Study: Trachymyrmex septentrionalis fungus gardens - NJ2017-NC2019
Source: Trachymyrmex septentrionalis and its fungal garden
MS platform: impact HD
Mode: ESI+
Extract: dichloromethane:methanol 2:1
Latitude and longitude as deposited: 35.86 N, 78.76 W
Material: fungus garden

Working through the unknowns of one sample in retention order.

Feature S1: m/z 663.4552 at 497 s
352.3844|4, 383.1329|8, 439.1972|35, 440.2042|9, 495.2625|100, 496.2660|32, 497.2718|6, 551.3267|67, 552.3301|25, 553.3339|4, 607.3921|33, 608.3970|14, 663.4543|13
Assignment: Ion formula C42H64O4P+; adduct and structure open. A better scan would help confirm this.

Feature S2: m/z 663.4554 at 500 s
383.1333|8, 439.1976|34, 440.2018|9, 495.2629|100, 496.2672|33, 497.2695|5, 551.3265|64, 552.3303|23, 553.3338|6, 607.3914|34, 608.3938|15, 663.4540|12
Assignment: Ion formula C42H64O4P+; adduct and structure open. A better scan would help confirm this.

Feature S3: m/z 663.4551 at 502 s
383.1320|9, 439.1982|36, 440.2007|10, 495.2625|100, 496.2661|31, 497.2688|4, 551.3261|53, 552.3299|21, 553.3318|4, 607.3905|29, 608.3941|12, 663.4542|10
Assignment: Ion formula C42H64O4P+; adduct and structure open. A better scan would help confirm this.

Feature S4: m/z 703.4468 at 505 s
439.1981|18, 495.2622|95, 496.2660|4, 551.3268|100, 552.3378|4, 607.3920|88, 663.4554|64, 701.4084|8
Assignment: Tentative composition C42H65NaO5P+. (p = 0.87)

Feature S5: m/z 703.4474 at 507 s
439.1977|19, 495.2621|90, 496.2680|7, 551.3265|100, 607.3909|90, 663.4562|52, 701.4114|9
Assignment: Tentative composition C42H65NaO5P+. (p = 0.87)

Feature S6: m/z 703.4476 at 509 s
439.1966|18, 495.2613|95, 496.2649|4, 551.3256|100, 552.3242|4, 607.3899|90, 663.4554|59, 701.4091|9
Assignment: Tentative composition C42H65NaO5P+. (p = 0.87)

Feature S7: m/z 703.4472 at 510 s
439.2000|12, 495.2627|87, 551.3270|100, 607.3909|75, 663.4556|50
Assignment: Tentative composition C42H65NaO5P+. (p = 0.87)

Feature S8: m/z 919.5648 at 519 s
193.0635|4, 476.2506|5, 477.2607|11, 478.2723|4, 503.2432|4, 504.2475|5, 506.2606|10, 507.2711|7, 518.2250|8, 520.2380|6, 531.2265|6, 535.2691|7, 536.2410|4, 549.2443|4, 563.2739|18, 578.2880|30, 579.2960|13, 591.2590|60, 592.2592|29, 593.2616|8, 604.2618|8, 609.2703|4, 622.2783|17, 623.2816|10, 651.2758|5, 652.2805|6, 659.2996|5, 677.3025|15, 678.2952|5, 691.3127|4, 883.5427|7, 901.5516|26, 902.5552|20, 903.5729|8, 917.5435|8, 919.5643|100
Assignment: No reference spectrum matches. No formula scored well. Precursor loses H2O to 901.5516, 2 H2O to 883.5427.

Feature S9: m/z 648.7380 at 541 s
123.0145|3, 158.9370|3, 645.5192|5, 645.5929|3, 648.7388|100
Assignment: Likely inorganic or metal-containing ion. (p = 0.65)
